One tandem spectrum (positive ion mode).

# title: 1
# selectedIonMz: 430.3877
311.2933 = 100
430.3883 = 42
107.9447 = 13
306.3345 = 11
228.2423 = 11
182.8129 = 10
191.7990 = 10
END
Ion formula probably C25H52NO4+. RT 2.4 min. Energy setting: 35.
Assigned peaks: 430.3883 = C25H52NO4+ precursor | 311.2933 = C20H39O2+

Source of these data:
Source: Homo sapiens
Mass spectrometer: Obitrap ID-X Tribrid
Time: 834 days post-mortem
Method: HILIC, positive ESI, metabolomics
Material: tibial bone
Clinical group: deceased body donor
Decomposition stage: Skeletonised
Data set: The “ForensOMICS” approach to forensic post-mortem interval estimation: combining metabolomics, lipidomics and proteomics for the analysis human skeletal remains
